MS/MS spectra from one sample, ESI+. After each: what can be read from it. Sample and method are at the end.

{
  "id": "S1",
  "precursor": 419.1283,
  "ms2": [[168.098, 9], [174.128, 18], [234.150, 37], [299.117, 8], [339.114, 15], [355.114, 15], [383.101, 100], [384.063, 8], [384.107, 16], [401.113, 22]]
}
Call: Ion C23H19N2O6+, likely [M+H]+ of C23H18N2O6; structure open. A better scan would help confirm this. (p = 0.80). RT = 233 s.
Peaks:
299.117 C20H15N2O+
339.114 C22H15N2O2+ loss of CH4O4
383.101 C23H15N2O4+ loss of 2 H2O
401.113 C23H17N2O5+ loss of H2O

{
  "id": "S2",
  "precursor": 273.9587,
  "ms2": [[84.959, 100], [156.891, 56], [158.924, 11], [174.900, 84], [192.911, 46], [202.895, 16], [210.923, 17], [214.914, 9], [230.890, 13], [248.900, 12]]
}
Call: Reads as inorganic or metal-containing ion. (p = 0.80). RT = 735 s

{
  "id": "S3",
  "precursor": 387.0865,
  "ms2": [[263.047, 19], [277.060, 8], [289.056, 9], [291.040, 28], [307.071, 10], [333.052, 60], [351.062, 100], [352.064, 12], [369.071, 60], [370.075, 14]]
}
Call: Ion C18H15N2O8+, likely [M+H]+ of C18H14N2O8; structure open. (p = 0.81). RT = 68 s.
Peaks:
277.060 C16H9N2O3+
307.071 C17H11N2O4+ loss of CH4O4
351.062 C18H11N2O6+ loss of 2 H2O
369.071 C18H13N2O7+ loss of H2O

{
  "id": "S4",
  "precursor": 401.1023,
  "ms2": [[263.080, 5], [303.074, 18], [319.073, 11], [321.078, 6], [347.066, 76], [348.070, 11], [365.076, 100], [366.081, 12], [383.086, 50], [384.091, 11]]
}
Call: Ion C19H17N2O8+, likely [M+H]+ of C19H16N2O8; structure open. (p = 0.90). RT = 120 s.
Peaks:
263.080 C16H11N2O2+
303.074 C18H11N2O3+ loss of CH6O5
319.073 C18H11N2O4+ loss of CH6O4
347.066 C19H11N2O5+ loss of 3 H2O
365.076 C19H13N2O6+ loss of 2 H2O
383.086 C19H15N2O7+ loss of H2O

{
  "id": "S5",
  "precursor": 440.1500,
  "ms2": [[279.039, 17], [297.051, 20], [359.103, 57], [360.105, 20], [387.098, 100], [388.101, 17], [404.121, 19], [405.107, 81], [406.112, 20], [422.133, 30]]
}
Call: Ion C22H22N3O7+, likely [M+H]+ of C22H21N3O7; structure open. (p = 0.77). RT = 201 s.
Peaks:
359.103 C21H15N2O4+ loss of CH7NO3
387.098 C22H15N2O5+ loss of 2 H2O + NH3
404.121 C22H18N3O5+ loss of 2 H2O
405.107 C22H17N2O6+ loss of H2O + NH3
422.133 C22H20N3O6+ loss of H2O

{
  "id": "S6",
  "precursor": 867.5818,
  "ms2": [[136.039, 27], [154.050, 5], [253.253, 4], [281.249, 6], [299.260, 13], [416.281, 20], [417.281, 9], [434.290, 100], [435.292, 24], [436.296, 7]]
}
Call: Ion formula probably C50H79N2O10+. (p = 0.83). RT = 440 s.
Peaks:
136.039 C7H6NO2+
154.050 C7H8NO3+
253.253 C17H33O+
281.249 C18H33O2+
434.290 C25H40NO5+

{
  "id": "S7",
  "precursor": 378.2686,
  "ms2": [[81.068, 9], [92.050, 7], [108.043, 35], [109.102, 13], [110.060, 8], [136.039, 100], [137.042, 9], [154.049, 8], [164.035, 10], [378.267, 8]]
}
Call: Ion C22H36NO4+, likely [M+H]+ of C22H35NO4; structure open. A better scan would help confirm this. (p = 0.91). RT = 469 s.
Peaks:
81.068 C6H9+
92.050 C6H6N+
108.043 C6H6NO+
109.102 C8H13+
110.060 C6H8NO+
136.039 C7H6NO2+
154.049 C7H8NO3+
164.035 C8H6NO3+
Chance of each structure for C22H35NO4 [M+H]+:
14% CCCCCCCCCCCCCCC(=O)Nc1ccc(O)c(C(=O)O)c1 (in silico)
86% none of these

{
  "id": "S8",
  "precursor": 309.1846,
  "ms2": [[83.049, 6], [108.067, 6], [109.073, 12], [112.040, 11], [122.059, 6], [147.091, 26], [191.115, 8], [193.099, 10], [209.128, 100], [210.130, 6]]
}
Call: Ion formula probably C16H25N2O4+. (p = 0.64). RT = 161 s.
Peaks:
83.049 C5H7O+
112.040 C5H6NO2+
122.059 C7H8NO+
147.091 C9H11N2+
191.115 C11H15N2O+
193.099 C15H13+
209.128 C11H17N2O2+

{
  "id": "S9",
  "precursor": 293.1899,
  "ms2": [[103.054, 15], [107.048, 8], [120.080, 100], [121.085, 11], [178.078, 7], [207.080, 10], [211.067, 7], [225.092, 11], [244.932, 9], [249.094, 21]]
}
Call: Ion C16H25N2O3+, likely [M+H]+ of C16H24N2O3; structure open. A better scan would help confirm this. (p = 0.88). RT = 221 s.
Peaks:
103.054 C8H7+
107.048 C7H7O+
120.080 C8H10N+
Chance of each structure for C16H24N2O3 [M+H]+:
10% COC(=O)C(CC(C)C)NC(=O)C(N)Cc1ccccc1
3% CCC(C)C(NC(=O)C(N)Cc1ccccc1)C(=O)OC (in silico)
87% none of these

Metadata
Organism or sample type: Homo sapiens
Acquired on: maXis
Preparation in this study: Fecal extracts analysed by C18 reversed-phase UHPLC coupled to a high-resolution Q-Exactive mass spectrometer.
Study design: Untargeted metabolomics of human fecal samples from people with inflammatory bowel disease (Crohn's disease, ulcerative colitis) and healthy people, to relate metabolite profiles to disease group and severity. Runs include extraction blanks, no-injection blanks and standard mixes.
Material: feces
Clinical group: ulcerative colitis
Study: IBD Severity Part 2 Human Samples
Keywords: Human, IBD, Fecal, Serum
Repository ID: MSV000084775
